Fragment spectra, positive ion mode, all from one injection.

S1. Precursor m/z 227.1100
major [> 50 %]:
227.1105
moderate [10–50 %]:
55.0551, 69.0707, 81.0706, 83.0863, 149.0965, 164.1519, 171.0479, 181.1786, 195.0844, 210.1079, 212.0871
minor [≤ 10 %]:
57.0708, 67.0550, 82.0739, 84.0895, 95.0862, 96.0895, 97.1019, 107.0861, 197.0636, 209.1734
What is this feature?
Likely formula C12H18O2S ([M+H]+, ion C12H19O2S+). Retention 2.6 min.
Fragment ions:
  m/z 227.1105 C12H19O2S+ precursor
  m/z 212.0871 C11H16O2S+•
  m/z 210.1079 C12H18OS+•
  m/z 197.0636 C10H13O2S+ loss of C2H6
  m/z 195.0844 C11H15OS+ loss of CH4O
  m/z 171.0479 C8H11O2S+ loss of C4H8
  m/z 149.0965 C10H13O+ loss of C2H6OS
  m/z 107.0861 C8H11+
  m/z 97.1019 C7H13+
  m/z 95.0862 C7H11+
  m/z 83.0863 C6H11+
  m/z 81.0706 C6H9+
  m/z 69.0707 C5H9+
  m/z 67.0550 C5H7+
  m/z 57.0708 C4H9+
  m/z 55.0551 C4H7+

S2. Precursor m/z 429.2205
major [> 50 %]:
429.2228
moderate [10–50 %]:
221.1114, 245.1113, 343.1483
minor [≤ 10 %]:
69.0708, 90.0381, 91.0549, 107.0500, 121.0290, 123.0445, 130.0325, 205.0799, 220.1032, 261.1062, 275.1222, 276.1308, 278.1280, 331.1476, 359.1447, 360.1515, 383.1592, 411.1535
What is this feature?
Low-mass fragments fit 107.0500 C7H7O+, 91.0549 C7H7+, 69.0708 C5H9+. Candidate ion formulas, none certain: C24H33N2O3S+ 0.37. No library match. Retention 2.6 min.

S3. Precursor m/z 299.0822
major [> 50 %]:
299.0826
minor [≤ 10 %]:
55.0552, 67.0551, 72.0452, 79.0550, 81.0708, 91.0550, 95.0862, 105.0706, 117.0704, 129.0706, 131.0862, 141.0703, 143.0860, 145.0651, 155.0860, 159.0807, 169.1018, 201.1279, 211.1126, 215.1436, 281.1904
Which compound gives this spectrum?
Low-mass fragments fit 169.1018 C13H13+, 155.0860 C12H11+, 143.0860 C11H11+, 141.0703 C11H9+, 131.0862 C10H11+, 129.0706 C10H9+, 117.0704 C9H9+, 105.0706 C8H9+, 95.0862 C7H11+, 91.0550 C7H7+, 81.0708 C6H9+, 79.0550 C6H7+, 72.0452 C3H6NO+, 67.0551 C5H7+, 55.0552 C4H7+. Often a marker: 91.0550 (benzyl or tropylium); isomers are possible. No formula scored well. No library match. Retention 2.6 min.

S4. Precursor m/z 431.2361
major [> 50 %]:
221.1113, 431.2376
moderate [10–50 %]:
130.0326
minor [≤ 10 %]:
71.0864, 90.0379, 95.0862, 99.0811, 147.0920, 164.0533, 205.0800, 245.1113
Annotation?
Candidate ion formulas, none certain: C24H35N2O3S+ 0.85. If right, neutral C24H34N2O3S, [M+H]+. If C24H35N2O3S+: fragments: 245.1113 C14H17N2S+, 221.1113 C12H17N2S+, 205.0800 C11H13N2S+, 164.0533 C9H10NS+, 147.0920 C9H11N2+, 130.0326 C5H8NOS+, 99.0811 C6H11O+, 90.0379 C3H8NS+, 71.0864 C5H11+. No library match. Retention 2.6 min.

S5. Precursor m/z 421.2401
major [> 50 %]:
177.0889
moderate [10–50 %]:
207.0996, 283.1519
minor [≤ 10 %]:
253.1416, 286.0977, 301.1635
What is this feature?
Likely COCOCN(COC)c1nc(N(COC)COC)nc(N(COC)COC)n1 (C16H32N6O7, [M+H]+). Retention 2.6 min.
Chance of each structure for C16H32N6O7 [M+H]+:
  COCOCN(COC)c1nc(N(COC)COC)nc(N(COC)COC)n1 (0.75)
  not listed (0.25)
Fragment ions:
  m/z 301.1635 C11H21N6O4+
  m/z 283.1519 C10H23N2O7+

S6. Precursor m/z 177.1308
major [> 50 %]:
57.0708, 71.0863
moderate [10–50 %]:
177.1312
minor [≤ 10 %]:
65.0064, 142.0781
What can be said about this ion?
Likely formula C9H20OS ([M+H]+, ion C9H21OS+). Retention 2.7 min.
Fragment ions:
  m/z 177.1312 C9H21OS+ precursor
  m/z 71.0863 C5H11+
  m/z 65.0064 CH5OS+
  m/z 57.0708 C4H9+

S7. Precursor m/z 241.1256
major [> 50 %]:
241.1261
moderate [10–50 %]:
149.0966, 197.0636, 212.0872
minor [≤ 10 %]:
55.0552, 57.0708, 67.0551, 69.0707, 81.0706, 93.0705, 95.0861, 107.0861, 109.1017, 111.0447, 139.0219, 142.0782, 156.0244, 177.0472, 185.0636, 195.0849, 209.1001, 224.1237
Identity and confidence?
Best ion formula, uncertain: C13H21O2S+. Retention 2.7 min.
Fragment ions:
  m/z 241.1261 C13H21O2S+ precursor
  m/z 224.1237 C13H20OS+•
  m/z 212.0872 C11H16O2S+•
  m/z 209.1001 C12H17OS+ loss of CH4O
  m/z 197.0636 C10H13O2S+ loss of C3H8
  m/z 195.0849 C11H15OS+ loss of C2H6O
  m/z 185.0636 C9H13O2S+ loss of C4H8
  m/z 156.0244 C7H8O2S+•
  m/z 149.0966 C10H13O+ loss of C3H8OS
  m/z 142.0782 C11H10+•
  m/z 139.0219 C7H7OS+
  m/z 111.0447 C6H7O2+
  m/z 109.1017 C8H13+
  m/z 107.0861 C8H11+
  m/z 95.0861 C7H11+
  m/z 93.0705 C7H9+
  m/z 81.0706 C6H9+
  m/z 69.0707 C5H9+
  m/z 67.0551 C5H7+
  m/z 57.0708 C4H9+
  m/z 55.0552 C4H7+

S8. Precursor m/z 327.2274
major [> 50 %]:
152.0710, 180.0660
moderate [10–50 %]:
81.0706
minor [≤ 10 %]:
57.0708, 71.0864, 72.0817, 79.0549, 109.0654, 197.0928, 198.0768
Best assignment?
Likely formula C17H27NO4 ([M+NH4]+, ion C17H31N2O4+). Much of the strong signal is not assigned to this ion. Retention 2.7 min.

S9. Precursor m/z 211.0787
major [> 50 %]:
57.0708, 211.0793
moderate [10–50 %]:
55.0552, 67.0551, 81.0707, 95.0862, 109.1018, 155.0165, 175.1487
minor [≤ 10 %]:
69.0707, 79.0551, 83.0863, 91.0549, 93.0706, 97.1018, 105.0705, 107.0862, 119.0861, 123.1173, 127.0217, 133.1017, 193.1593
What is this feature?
Best ion formula, uncertain: C11H15O2S+. Retention 2.7 min.
Fragment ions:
  m/z 211.0793 C11H15O2S+ precursor
  m/z 155.0165 C7H7O2S+ loss of C4H8
  m/z 133.1017 C10H13+ loss of CH2O2S
  m/z 127.0217 C6H7OS+ loss of C5H8O
  m/z 123.1173 C9H15+ loss of C2O2S
  m/z 119.0861 C9H11+ loss of C2H4O2S
  m/z 109.1018 C8H13+
  m/z 107.0862 C8H11+
  m/z 105.0705 C8H9+
  m/z 97.1018 C7H13+
  m/z 95.0862 C7H11+
  m/z 93.0706 C7H9+
  m/z 91.0549 C7H7+
  m/z 83.0863 C6H11+
  m/z 81.0707 C6H9+
  m/z 79.0551 C6H7+
  m/z 69.0707 C5H9+
  m/z 67.0551 C5H7+
  m/z 57.0708 C4H9+
  m/z 55.0552 C4H7+

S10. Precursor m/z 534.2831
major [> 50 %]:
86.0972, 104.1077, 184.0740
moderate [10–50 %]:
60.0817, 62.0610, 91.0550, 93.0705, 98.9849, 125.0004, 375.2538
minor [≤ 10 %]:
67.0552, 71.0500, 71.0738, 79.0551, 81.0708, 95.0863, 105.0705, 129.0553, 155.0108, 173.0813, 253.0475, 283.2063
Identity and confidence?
Best ion formula, uncertain: C25H45NO9P+. This ion alone may not settle the call. Retention 2.7 min.
Fragment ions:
  m/z 375.2538 C23H35O4+
  m/z 283.2063 C20H27O+
  m/z 253.0475 C8H14O7P+
  m/z 184.0740 C5H15NO4P+
  m/z 173.0813 C8H13O4+
  m/z 155.0108 C3H8O5P+
  m/z 129.0553 C6H9O3+
  m/z 125.0004 C2H6O4P+
  m/z 105.0705 C8H9+
  m/z 104.1077 C5H14NO+
  m/z 98.9849 H4O4P+
  m/z 95.0863 C7H11+
  m/z 93.0705 C7H9+
  m/z 91.0550 C7H7+
  m/z 86.0972 C5H12N+
  m/z 81.0708 C6H9+
  m/z 79.0551 C6H7+
  m/z 71.0500 C4H7O+
  m/z 67.0552 C5H7+
  m/z 62.0610 C2H8NO+
  m/z 60.0817 C3H10N+

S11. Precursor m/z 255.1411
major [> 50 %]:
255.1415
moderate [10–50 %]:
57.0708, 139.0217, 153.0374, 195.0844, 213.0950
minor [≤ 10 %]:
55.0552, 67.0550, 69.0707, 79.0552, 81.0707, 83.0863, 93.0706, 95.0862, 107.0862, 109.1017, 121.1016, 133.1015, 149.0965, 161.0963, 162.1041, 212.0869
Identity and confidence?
Best ion formula, uncertain: C14H23O2S+. Retention 2.7 min.
Fragment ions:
  m/z 255.1415 C14H23O2S+ precursor
  m/z 213.0950 C11H17O2S+ loss of C3H6
  m/z 195.0844 C11H15OS+ loss of C3H8O
  m/z 162.1041 C11H14O+•
  m/z 161.0963 C11H13O+ loss of C3H10OS
  m/z 153.0374 C8H9OS+
  m/z 149.0965 C10H13O+
  m/z 139.0217 C7H7OS+
  m/z 133.1015 C10H13+
  m/z 121.1016 C9H13+
  m/z 109.1017 C8H13+
  m/z 107.0862 C8H11+
  m/z 95.0862 C7H11+
  m/z 93.0706 C7H9+
  m/z 83.0863 C6H11+
  m/z 81.0707 C6H9+
  m/z 79.0552 C6H7+
  m/z 69.0707 C5H9+
  m/z 67.0550 C5H7+
  m/z 57.0708 C4H9+
  m/z 55.0552 C4H7+

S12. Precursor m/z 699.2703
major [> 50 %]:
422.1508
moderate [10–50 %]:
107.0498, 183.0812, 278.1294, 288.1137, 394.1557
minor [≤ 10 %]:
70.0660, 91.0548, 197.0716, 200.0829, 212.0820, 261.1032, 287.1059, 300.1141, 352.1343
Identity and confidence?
Low-mass fragments fit 107.0498 C7H7O+, 91.0548 C7H7+. No formula scored well. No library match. Retention 2.7 min.

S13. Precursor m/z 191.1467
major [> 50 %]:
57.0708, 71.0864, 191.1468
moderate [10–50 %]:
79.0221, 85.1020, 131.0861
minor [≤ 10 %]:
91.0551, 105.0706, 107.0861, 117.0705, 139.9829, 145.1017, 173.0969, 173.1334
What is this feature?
Likely formula C10H22OS ([M+H]+, ion C10H23OS+). Retention 2.8 min.
Fragment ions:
  m/z 191.1468 C10H23OS+ precursor
  m/z 85.1020 C6H13+
  m/z 79.0221 C2H7OS+
  m/z 71.0864 C5H11+
  m/z 57.0708 C4H9+

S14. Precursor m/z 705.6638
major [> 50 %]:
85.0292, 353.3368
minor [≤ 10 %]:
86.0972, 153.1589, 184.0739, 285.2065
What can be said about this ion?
The ion at 353.3368 would be the monomer if this is a proton-bound dimer. Low-mass fragments fit 86.0972 C5H12N+, 85.0292 C4H5O2+. No formula scored well. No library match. Retention 2.8 min.

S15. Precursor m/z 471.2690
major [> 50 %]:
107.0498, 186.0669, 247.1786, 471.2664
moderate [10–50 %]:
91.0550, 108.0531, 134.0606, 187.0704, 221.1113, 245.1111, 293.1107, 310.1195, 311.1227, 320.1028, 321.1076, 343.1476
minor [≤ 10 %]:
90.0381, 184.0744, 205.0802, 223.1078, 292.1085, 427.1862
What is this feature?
Low-mass fragments fit 107.0498 C7H7O+, 91.0550 C7H7+. Often a marker: 91.0550 (benzyl or tropylium); isomers are possible. No formula scored well. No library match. Retention 2.8 min.

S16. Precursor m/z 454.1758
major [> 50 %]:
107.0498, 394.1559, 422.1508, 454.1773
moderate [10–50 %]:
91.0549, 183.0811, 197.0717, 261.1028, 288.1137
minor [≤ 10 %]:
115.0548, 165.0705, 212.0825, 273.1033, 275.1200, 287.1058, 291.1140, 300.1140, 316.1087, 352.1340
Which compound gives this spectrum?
Likely formula C27H23N3O4 ([M+H]+, ion C27H24N3O4+). Retention 2.8 min.
Chance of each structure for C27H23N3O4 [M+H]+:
  COC1(Cc2ccc(O)cc2)N=C2C(Cc3ccccc3)=NC(c3ccc(O)cc3)=CN2C1=O (in silico) (0.20)
  not listed (0.80)
Fragment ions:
  m/z 454.1773 C27H24N3O4+ precursor
  m/z 422.1508 C26H20N3O3+ loss of CH4O
  m/z 394.1559 C25H20N3O2+ loss of C2H4O2
  m/z 352.1340 C24H18NO2+
  m/z 316.1087 C19H14N3O2+
  m/z 300.1140 C19H14N3O+
  m/z 288.1137 C18H14N3O+
  m/z 261.1028 C17H13N2O+
  m/z 212.0825 C12H10N3O+
  m/z 197.0717 C12H9N2O+
  m/z 183.0811 C13H11O+
  m/z 165.0705 C13H9+
  m/z 107.0498 C7H7O+
  m/z 91.0549 C7H7+

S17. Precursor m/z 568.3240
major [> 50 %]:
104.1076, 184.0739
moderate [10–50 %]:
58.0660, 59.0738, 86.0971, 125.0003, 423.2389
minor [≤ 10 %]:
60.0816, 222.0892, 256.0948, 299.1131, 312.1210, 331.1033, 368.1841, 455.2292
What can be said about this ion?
Tentatively the lipid PC 18:1;O2 (C26H50NO10P, [M+H]+). Retention 2.8 min.
Fragment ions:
  m/z 423.2389 C23H35O7+
  m/z 299.1131 C14H19O7+
  m/z 184.0739 C5H15NO4P+
  m/z 125.0003 C2H6O4P+
  m/z 104.1076 C5H14NO+
  m/z 86.0971 C5H12N+
  m/z 60.0816 C3H10N+
  m/z 58.0660 C3H8N+

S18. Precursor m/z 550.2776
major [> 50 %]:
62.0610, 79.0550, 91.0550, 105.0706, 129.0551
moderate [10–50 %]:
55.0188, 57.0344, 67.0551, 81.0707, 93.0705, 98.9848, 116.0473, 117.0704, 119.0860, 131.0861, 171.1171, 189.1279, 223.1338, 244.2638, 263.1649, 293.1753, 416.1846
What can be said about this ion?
Candidate ion formulas, none certain: C25H45NO10P+ 0.69; C30H41NNaO7+ 0.08. If C25H45NO10P+: assigned ions: 416.1846 C19H31NO7P+, 293.1753 C17H25O4+, 263.1649 C16H23O3+, 223.1338 C13H19O3+, 189.1279 C13H17O+, 171.1171 C13H15+, 131.0861 C10H11+, 129.0551 C6H9O3+, 119.0860 C9H11+, 117.0704 C9H9+, 105.0706 C8H9+, 98.9848 H4O4P+, 93.0705 C7H9+, 91.0550 C7H7+, 81.0707 C6H9+, 79.0550 C6H7+, 67.0551 C5H7+, 62.0610 C2H8NO+, 57.0344 C3H5O+, 55.0188 C3H3O+. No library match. Retention 2.8 min.

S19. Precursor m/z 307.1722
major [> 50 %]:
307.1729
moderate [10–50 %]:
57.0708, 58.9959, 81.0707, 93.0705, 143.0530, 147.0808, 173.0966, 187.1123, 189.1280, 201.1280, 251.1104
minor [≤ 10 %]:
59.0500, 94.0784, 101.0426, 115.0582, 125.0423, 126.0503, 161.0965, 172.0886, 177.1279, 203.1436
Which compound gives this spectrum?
Mass differences fit C4H8 to 251.1104. Candidate ion formulas, none certain: C18H27O2S+ 0.82. If C18H27O2S+: fragment formulas: 203.1436 C14H19O+, 201.1280 C14H17O+, 189.1280 C13H17O+, 187.1123 C13H15O+, 177.1279 C12H17O+, 173.0966 C12H13O+, 161.0965 C11H13O+, 147.0808 C10H11O+, 143.0530 C7H11OS+, 125.0423 C7H9S+, 115.0582 C6H11S+, 101.0426 C5H9S+, 93.0705 C7H9+, 81.0707 C6H9+, 59.0500 C3H7O+, 58.9959 C2H3S+, 57.0708 C4H9+. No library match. Retention 2.8 min.

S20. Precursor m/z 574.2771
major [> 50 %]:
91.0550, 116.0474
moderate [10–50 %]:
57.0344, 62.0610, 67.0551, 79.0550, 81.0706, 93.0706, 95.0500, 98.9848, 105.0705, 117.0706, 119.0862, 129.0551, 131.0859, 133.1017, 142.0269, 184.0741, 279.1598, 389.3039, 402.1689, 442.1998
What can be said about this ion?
Low-mass fragments fit 133.1017 C10H13+, 131.0859 C10H11+, 129.0551 C6H9O3+, 119.0862 C9H11+, 117.0706 C9H9+, 105.0705 C8H9+, 95.0500 C6H7O+, 93.0706 C7H9+, 91.0550 C7H7+, 81.0706 C6H9+, 79.0550 C6H7+, 67.0551 C5H7+, 62.0610 C2H8NO+, 57.0344 C3H5O+. Often a marker: 91.0550 (benzyl or tropylium); isomers are possible. Candidate ion formulas, none certain: C27H45NO10P+ 0.34. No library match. Retention 2.8 min.

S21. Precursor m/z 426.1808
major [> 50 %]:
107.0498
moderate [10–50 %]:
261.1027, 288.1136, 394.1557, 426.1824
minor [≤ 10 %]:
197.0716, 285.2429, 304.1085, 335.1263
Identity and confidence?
Best ion formula, uncertain: C26H24N3O3+. Retention 2.8 min.
Chance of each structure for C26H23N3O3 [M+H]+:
  COC1(Cc2ccc(O)cc2)N=C2C=NC(c3ccccc3)=CN2C1c1ccc(O)cc1 (in silico) (0.16)
  not listed (0.84)
Fragment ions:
  m/z 426.1824 C26H24N3O3+ precursor
  m/z 394.1557 C25H20N3O2+ loss of CH4O
  m/z 288.1136 C18H14N3O+
  m/z 261.1027 C17H13N2O+
  m/z 197.0716 C12H9N2O+
  m/z 107.0498 C7H7O+

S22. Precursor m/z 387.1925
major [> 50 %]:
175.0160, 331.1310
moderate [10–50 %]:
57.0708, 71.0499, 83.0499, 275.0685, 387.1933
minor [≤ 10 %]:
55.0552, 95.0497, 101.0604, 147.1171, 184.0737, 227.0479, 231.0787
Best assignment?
Best ion formula, uncertain: C21H27N2O5+. Retention 2.9 min.
Fragment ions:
  m/z 387.1933 C21H27N2O5+ precursor
  m/z 331.1310 C17H19N2O5+ loss of C4H8
  m/z 275.0685 C13H11N2O5+
  m/z 231.0787 C12H11N2O3+
  m/z 147.1171 C11H15+
  m/z 101.0604 C5H9O2+
  m/z 83.0499 C5H7O+
  m/z 71.0499 C4H7O+
  m/z 57.0708 C4H9+
  m/z 55.0552 C4H7+

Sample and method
Organism or sample type: Mus musculus
MS platform: Q Exactive Plus
Sample: latitude and longitude as deposited: 35.19 N, 97.44 W; health: healthy; material: lung tissue; extract: methanol-water then dichloromethane-methanol; treatment: uninfected control; method: C8 reverse phase, positive polarity, ddMS2, Q Exactive Plus
Study: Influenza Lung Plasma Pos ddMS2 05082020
